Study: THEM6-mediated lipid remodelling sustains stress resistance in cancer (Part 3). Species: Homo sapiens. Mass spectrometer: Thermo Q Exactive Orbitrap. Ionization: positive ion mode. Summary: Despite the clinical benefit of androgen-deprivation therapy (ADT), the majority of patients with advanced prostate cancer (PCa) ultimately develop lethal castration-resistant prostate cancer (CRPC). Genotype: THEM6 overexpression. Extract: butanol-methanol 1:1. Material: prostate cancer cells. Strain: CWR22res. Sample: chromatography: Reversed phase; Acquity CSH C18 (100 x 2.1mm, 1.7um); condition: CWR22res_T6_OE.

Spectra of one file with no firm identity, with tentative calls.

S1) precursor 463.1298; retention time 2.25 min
abundant (50-100%): 223.0637; 299.0605 [C16H9F2N2O2+]; 355.0669 [C19H10F3N2O2+] | less abundant (10-50%): 211.0455 [C10H10FNOS+•]; 54.9867
Call: Best ion formula, uncertain: C23H22F3N2O3S+. Confidence 0.76.

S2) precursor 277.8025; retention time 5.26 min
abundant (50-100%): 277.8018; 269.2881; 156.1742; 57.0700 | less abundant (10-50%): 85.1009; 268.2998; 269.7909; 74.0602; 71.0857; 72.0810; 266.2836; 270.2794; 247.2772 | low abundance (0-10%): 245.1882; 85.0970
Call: No annotation.

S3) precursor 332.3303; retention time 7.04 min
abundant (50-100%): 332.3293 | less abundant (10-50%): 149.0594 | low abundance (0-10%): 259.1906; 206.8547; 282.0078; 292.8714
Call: Best ion formula, uncertain: C23H42N+.

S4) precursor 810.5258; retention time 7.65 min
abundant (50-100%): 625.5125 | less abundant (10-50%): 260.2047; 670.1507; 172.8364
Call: Best ion formula, uncertain: C44H77NO10P+.

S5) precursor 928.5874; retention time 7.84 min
abundant (50-100%): 651.5320 | low abundance (0-10%): 341.3043 [C21H41O3+]; 690.3015
Call: Best ion formula, uncertain: C49H87NO13P+. Confidence 0.53.

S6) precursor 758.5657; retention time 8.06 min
abundant (50-100%): 184.0728 [C5H15NO4P+] | low abundance (0-10%): 758.5655 [C42H81NO8P+ precursor]
Call: Best ion formula, uncertain: C42H81NO8P+. A better scan would help confirm this. Confidence 0.75.

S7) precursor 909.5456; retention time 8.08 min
abundant (50-100%): 283.0177 [C6H13NaO9P+] | less abundant (10-50%): 423.8703; 559.0506; 165.1202; 97.0051
Call: Likely the lipid PI 38:4 (C47H83O13P, [M+Na]+). Confidence 0.81.

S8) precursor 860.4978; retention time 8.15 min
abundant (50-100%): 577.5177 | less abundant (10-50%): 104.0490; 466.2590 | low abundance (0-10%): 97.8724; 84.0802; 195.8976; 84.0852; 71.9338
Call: Not annotated.

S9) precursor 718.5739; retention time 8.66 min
abundant (50-100%): 184.0728 [C5H15NO4P+] | low abundance (0-10%): 718.5718 [C40H81NO7P+ precursor]
Call: Ion C40H81NO7P+, likely [M+H]+ of C40H80NO7P; structure open. Likely class: Glycerophospholipids. A better scan would help confirm this. Confidence 0.89.

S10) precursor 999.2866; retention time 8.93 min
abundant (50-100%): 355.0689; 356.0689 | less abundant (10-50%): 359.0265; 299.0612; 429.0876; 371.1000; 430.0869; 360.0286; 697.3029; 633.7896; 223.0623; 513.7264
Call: Likely siloxane background ion. Confidence 0.95.

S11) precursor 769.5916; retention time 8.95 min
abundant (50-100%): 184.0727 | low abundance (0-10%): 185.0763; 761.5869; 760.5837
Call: Likely the lipid PC O-36:4 (C44H82NO7P, [M+H]+). What was isolated is the M+1 isotope of that ion. Confidence 0.78.

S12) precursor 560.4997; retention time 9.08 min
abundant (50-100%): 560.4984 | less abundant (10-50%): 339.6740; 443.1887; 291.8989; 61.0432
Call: Composition C34H67NNaO3+; not identified further. Another ion of the same compound would help confirm this.

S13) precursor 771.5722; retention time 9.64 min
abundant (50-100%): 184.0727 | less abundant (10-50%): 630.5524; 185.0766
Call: Best ion formula, uncertain: C43H81NO8P+. What was isolated is the M+1 isotope of that ion. Confidence 0.78.

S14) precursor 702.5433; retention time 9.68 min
abundant (50-100%): 340.2916; 341.2946; 339.2877 [C21H39O3+] | less abundant (10-50%): 365.2630; 364.2603 [C18H39NO4P+]; 366.2666 | low abundance (0-10%): 563.5310; 314.2777; 280.2717; 95.0855 [C7H11+]; 83.0855 [C6H11+]; 313.2704; 121.1013 [C9H13+]; 81.0698 [C6H9+]; 279.2686 [C19H35O+]; 312.2600; 67.0544 [C5H7+]; 315.2817; 311.2587; 135.1167; 266.2829; 111.1168
Call: Composition C39H77NO7P+; not identified further. Likely class: Glycerophospholipids. Confidence 0.94.

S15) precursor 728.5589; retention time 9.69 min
abundant (50-100%): 339.2882 [C21H39O3+] | less abundant (10-50%): 390.2756 [C20H41NO4P+] | low abundance (0-10%): 587.5377 [C39H71O3+]; 95.0855; 81.0699; 83.0853
Call: Tentatively the lipid PE O-36:3 (C41H78NO7P, [M+H]+). Confidence 0.54.

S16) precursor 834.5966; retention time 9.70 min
abundant (50-100%): 184.0728; 651.5267 | less abundant (10-50%): 834.5913 [C46H86NNaO8P+ precursor]; 775.5250 [C43H77NaO8P+ (C3H9N lost)]; 146.9807 [C2H5NaO4P+]; 224.2168; 100.0990
Call: Best ion formula, uncertain: C46H86NNaO8P+. Likely class: Glycerophospholipids. Another ion of the same compound would help confirm this. Confidence 0.86.

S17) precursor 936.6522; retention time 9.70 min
abundant (50-100%): 659.5953 [C43H79O4+] | less abundant (10-50%): 131.4229; 645.9362 | low abundance (0-10%): 277.4637; 144.5236; 79.7231; 79.5448; 115.0781; 215.6177; 71.2839; 89.5413; 73.4157; 84.3076; 69.7172
Call: Ion C49H95NO13P+, likely [M+NH4]+ of C49H91O13P; structure open. Confidence 0.81.

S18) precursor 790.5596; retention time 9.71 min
abundant (50-100%): 184.0727 [C5H15NO4P+] | less abundant (10-50%): 605.5469 [C39H73O4+]; 185.0763 | low abundance (0-10%): 385.2722 [C25H37O3+]; 183.1805; 245.0410; 288.9517; 119.9131; 307.0377
Call: Ion C42H81NO10P+, likely [M+H]+ of C42H80NO10P; structure open. Likely class: Glycerophospholipids. Confidence 0.90.

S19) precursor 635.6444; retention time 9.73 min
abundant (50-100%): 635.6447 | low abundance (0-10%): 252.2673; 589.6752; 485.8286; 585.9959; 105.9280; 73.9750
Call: Likely inorganic or metal-containing ion. Confidence 0.65.

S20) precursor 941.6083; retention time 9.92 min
abundant (50-100%): 283.0171 [C6H13NaO9P+] | less abundant (10-50%): 728.6594; 611.2136; 297.0365; 98.8915
Call: Likely the lipid PI 40:2 (C49H91O13P, [M+Na]+). Confidence 0.81.

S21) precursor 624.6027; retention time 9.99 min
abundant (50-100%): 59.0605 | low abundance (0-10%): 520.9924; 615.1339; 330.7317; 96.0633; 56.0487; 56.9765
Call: No annotation.

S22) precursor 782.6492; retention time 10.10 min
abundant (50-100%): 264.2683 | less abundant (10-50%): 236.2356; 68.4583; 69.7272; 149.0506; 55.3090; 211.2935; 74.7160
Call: Best ion formula, uncertain: C46H88NO8+. Much of the strong signal is not assigned to this ion.
